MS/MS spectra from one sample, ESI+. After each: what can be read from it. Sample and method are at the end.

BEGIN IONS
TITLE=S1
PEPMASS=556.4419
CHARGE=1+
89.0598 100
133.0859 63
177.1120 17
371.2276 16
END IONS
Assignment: [M+NH4]+ of C28H58O9; probably Octaethylene glycol monododecyl ether, CCCCCCCCCCCCOCCOCCOCCOCCOCCOCCOCCOCCO or a near isomer. Likely class: Organooxygen compounds. Estimated probability 0.75. tR 6.9 min.
Peak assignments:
89.0598 = C4H9O2+
133.0859 = C6H13O3+
177.1120 = C8H17O4+
371.2276 = C16H35O9+ (C12H27N lost)
Ranked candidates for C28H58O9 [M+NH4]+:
Octaethylene glycol monododecyl ether, CCCCCCCCCCCCOCCOCCOCCOCCOCCOCCOCCOCCO (0.75)
other (0.25)

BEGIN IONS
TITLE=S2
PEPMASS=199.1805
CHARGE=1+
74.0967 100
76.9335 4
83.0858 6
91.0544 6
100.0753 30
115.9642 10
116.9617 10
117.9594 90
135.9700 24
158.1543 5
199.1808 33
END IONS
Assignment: C11H23N2O+; most likely C11H22N2O as [M+H]+. No structure assigned. Likely class: Organic carbonic acids and derivatives. Estimated probability 0.77. tR 7.0 min.
Peak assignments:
74.0967 = C4H12N+ (C7H11NO lost)
83.0858 = C6H11+ (C5H12N2O lost)
91.0544 = C7H7+ (C4H16N2O lost)
100.0753 = C5H10NO+ (C6H13N lost)
158.1543 = C9H20NO+ (C2H3N lost)
199.1808 = C11H23N2O+ precursor
Ranked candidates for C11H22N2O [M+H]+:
3-cyclohexyl-1,1-diethylurea, CCN(CC)C(=O)NC1CCCCC1 (0.49)
other (0.51)

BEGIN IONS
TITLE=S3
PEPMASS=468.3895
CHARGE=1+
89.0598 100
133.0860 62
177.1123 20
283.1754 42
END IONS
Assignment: C24H54NO7+; most likely C24H50O7 as [M+NH4]+. No structure assigned. Likely class: Organooxygen compounds. Estimated probability 0.89. tR 7.0 min.
Peak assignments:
283.1754 = C12H27O7+ (C12H27N lost)
Ranked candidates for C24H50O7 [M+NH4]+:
Hexaethylene glycol monododecyl ether, CCCCCCCCCCCCOCCOCCOCCOCCOCCOCCO (0.15)
CCCCCCCCCCC(C)OCCOCCOCCOCCOCCOCCO (in silico) (0.05)
CCCCCCCC(CCCC)OCCOCCOCCOCCOCCOCCO (0.04)
other (0.76)

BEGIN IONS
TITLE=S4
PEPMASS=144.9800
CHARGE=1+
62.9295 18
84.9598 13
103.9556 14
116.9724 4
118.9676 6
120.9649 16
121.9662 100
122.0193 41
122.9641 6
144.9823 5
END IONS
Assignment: Reads as inorganic or metal-containing ion. Estimated probability 0.80. tR 7.0 min.

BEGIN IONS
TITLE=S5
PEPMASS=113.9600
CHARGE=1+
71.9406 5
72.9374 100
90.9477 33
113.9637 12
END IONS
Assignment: Reads as inorganic or metal-containing ion. Estimated probability 0.80. tR 7.0 min.

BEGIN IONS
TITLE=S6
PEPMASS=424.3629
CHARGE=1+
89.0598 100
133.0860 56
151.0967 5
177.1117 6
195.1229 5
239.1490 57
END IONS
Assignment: [M+NH4]+ of C22H46O6; probably Laureth-5, CCCCCCCCCCCCOCCOCCOCCOCCOCCO or a near isomer. Likely class: Organooxygen compounds. Estimated probability 0.78. tR 7.0 min.
Peak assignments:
151.0967 = C6H15O4+
195.1229 = C8H19O5+
239.1490 = C10H23O6+ (C12H27N lost)
Ranked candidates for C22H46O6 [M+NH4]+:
Laureth-5, CCCCCCCCCCCCOCCOCCOCCOCCOCCO (0.49)
CCCCCCCCCCC(C)OCCOCCOCCOCCOCCO (0.17)
CCCCCCCCCC(CC)OCCOCCOCCOCCOCCO (0.09)
CCCCCCCC(CCCC)OCCOCCOCCOCCOCCO (0.04)
other (0.21)

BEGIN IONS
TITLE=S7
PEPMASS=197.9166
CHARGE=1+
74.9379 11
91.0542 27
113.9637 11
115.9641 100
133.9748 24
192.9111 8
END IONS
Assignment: Reads as inorganic or metal-containing ion. Estimated probability 0.80. tR 7.0 min.

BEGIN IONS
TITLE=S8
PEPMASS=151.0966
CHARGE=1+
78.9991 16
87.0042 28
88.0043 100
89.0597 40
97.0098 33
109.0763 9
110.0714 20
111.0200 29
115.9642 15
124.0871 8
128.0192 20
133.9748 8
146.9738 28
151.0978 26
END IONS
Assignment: Best ion formula, uncertain: C6H15O4+. Much of the strong signal is not assigned to this ion. tR 7.0 min.

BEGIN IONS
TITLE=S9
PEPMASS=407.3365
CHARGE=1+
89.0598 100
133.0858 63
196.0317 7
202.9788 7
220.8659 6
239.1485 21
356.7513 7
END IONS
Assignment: [M+H]+ of C22H46O6; probably Laureth-5, CCCCCCCCCCCCOCCOCCOCCOCCOCCO or a near isomer. Likely class: Organooxygen compounds. Estimated probability 0.74. tR 7.0 min.
Peak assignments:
239.1485 = C10H23O6+ (C12H24 lost)
Ranked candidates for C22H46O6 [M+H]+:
Laureth-5, CCCCCCCCCCCCOCCOCCOCCOCCOCCO (0.74)
other (0.26)

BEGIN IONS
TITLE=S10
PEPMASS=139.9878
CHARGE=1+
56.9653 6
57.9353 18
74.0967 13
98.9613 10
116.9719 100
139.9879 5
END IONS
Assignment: Reads as inorganic or metal-containing ion. A better scan would help confirm this. Estimated probability 0.78. tR 7.0 min.

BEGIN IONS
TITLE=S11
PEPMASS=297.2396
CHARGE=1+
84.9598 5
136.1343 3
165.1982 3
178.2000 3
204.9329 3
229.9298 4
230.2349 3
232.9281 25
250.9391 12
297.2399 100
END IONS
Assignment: Reads as inorganic or metal-containing ion. Estimated probability 0.80. tR 7.0 min.

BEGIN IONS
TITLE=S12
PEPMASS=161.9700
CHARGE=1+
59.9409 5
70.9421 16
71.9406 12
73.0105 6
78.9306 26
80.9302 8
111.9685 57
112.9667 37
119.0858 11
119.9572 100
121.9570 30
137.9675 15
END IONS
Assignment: Reads as inorganic or metal-containing ion. Estimated probability 0.80. tR 7.1 min.

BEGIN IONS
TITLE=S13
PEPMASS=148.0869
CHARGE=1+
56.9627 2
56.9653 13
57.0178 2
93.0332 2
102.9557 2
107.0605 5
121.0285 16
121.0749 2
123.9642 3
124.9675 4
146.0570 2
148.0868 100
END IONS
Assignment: The ion is C8H10N3+. A better scan would help confirm this. tR 7.1 min.

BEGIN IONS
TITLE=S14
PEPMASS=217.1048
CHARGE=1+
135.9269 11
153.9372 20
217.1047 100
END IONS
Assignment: Reads as inorganic or metal-containing ion. A better scan would help confirm this. Estimated probability 0.74. tR 7.1 min.

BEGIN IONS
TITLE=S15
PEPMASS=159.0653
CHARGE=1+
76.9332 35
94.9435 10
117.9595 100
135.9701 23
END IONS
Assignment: Reads as inorganic or metal-containing ion. Estimated probability 0.80. tR 7.1 min.

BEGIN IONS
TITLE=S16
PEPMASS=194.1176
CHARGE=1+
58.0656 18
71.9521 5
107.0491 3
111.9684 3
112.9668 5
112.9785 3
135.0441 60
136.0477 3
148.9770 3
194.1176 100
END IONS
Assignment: C11H16NO2+; most likely C11H16NO2 as [M]+. No structure assigned. Estimated probability 0.80. tR 7.1 min.
Peak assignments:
58.0656 = C3H8N+ (C8H8O2 lost)
107.0491 = C7H7O+ (C4H9NO lost)
135.0441 = C8H7O2+ (C3H9N lost)
194.1176 = C11H16NO2+ precursor
Ranked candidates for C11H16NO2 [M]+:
(4-carboxyphenyl)methyl-trimethylazanium, C[N+](C)(C)Cc1ccc(C(=O)O)cc1 (0.48)
(3-carboxyphenyl)methyl-trimethylazanium, C[N+](C)(C)Cc1cccc(C(=O)O)c1 (0.03)
other (0.49)

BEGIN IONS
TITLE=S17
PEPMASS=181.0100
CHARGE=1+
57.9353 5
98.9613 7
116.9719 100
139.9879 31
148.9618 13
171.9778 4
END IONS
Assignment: Reads as inorganic or metal-containing ion. Estimated probability 0.80. tR 7.2 min.

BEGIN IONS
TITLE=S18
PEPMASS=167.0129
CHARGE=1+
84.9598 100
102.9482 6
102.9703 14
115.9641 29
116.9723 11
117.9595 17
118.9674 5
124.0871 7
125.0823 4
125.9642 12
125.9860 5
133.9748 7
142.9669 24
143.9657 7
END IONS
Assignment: Reads as inorganic or metal-containing ion. Estimated probability 0.80. tR 7.2 min.

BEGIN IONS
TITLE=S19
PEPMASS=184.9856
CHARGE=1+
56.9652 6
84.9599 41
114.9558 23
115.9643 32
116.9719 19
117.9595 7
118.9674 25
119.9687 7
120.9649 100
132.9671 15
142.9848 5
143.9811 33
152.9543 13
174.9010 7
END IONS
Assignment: Reads as inorganic or metal-containing ion. Estimated probability 0.80. tR 7.2 min.

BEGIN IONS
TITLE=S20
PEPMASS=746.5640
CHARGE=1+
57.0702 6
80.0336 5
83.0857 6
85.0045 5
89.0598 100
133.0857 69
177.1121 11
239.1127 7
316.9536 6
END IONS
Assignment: C37H80NO13+; most likely C37H76O13 as [M+NH4]+. No structure assigned. Likely class: Organooxygen compounds. Estimated probability 0.87. tR 7.2 min.
Peak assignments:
57.0702 = C4H9+
83.0857 = C6H11+
89.0598 = C4H9O2+
133.0857 = C6H13O3+
177.1121 = C8H17O4+
239.1127 = C9H19O7+
Ranked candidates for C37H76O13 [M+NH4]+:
CCCCCCCCCCCCCOCCOCCOCCOCCOCCOCCOCCOCCOCCOCCOCCOCCO (0.46)
CC(C)CCCCCCCCCCOCCOCCOCCOCCOCCOCCOCCOCCOCCOCCOCCOCCO (0.04)
other (0.50)

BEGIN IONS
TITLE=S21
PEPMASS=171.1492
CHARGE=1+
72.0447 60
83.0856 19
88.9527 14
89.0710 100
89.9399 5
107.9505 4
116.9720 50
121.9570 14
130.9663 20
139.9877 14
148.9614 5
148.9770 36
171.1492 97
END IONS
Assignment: [M+H]+ of C9H18N2O; best candidate, uncertain: 3-Cyclohexyl-1,1-dimethylurea, CN(C)C(=O)NC1CCCCC1. Estimated probability 0.56. tR 7.2 min.
Peak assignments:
72.0447 = C3H6NO+ (C6H13N lost)
83.0856 = C6H11+ (C3H8N2O lost)
89.0710 = C3H9N2O+ (C6H10 lost)
171.1492 = C9H19N2O+ precursor
Ranked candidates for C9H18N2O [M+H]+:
3-Cyclohexyl-1,1-dimethylurea, CN(C)C(=O)NC1CCCCC1 (0.56)
other (0.44)

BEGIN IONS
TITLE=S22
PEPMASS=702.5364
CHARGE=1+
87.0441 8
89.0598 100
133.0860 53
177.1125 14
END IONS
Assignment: Best ion formula, uncertain: C35H76NO12+. Estimated probability 0.58. tR 7.3 min.
Peak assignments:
87.0441 = C4H7O2+
89.0598 = C4H9O2+
133.0860 = C6H13O3+
177.1125 = C8H17O4+
Ranked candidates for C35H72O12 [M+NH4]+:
CCCCCCCCCCCCCOCCOCCOCCOCCOCCOCCOCCOCCOCCOCCOCCO (0.41)
other (0.59)

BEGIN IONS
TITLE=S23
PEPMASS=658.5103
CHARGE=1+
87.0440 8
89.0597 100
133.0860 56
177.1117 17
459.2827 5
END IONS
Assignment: C33H72NO11+; most likely C33H68O11 as [M+NH4]+. No structure assigned. Likely class: Organooxygen compounds. Estimated probability 0.78. tR 7.3 min.
Peak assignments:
87.0440 = C4H7O2+
89.0597 = C4H9O2+
133.0860 = C6H13O3+
177.1117 = C8H17O4+
459.2827 = C20H43O11+ (C13H29N lost)
Ranked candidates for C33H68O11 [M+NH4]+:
C13-Alcohol-10-ethoxylate, CCCCCCCCCCCCCOCCOCCOCCOCCOCCOCCOCCOCCOCCOCCO (0.23)
CCCCCCCCCCCC(C)OCCOCCOCCOCCOCCOCCOCCOCCOCCOCCO (0.20)
CC(C)CCCCCCCCCCOCCOCCOCCOCCOCCOCCOCCOCCOCCOCCO (0.05)
other (0.52)

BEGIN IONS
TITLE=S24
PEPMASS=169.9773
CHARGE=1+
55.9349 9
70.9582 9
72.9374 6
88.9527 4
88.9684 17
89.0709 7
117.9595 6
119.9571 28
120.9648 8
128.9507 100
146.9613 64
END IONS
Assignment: Reads as inorganic or metal-containing ion. Estimated probability 0.80. tR 7.3 min.

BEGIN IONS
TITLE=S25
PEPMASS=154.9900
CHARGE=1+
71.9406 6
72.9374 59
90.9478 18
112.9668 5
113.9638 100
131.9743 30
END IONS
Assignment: Reads as inorganic or metal-containing ion. Estimated probability 0.80. tR 7.3 min.

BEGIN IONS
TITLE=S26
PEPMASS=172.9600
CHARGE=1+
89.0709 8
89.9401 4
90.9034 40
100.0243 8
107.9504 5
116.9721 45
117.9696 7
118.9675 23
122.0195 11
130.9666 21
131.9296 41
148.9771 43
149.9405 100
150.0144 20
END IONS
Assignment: Reads as inorganic or metal-containing ion. Estimated probability 0.80. tR 7.3 min.

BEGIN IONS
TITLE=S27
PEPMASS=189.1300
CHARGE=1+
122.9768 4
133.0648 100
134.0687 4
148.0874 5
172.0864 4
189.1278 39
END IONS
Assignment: C13H17O+; most likely C13H16O as [M+H]+. No structure assigned. Estimated probability 0.79. tR 7.3 min.
Peak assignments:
133.0648 = C9H9O+ (C4H8 lost)
189.1278 = C13H17O+ precursor

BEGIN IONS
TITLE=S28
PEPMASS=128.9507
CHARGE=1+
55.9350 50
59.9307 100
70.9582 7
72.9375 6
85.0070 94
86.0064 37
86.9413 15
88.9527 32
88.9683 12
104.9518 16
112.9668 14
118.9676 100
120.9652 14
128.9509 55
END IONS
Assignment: Reads as inorganic or metal-containing ion. Estimated probability 0.80. tR 7.3 min.

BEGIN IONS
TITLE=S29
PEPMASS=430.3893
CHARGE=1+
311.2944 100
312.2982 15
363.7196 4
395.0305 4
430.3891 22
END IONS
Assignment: The ion is C25H52NO4+. A better scan would help confirm this. Estimated probability 0.96. tR 7.4 min.
Peak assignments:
311.2944 = C20H39O2+ (C5H13NO2 lost)
430.3891 = C25H52NO4+ precursor

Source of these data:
Instrument: Q Exactive
Run type: blank
Dataset: ABX 3D Mouse Plates 22-28
Accession: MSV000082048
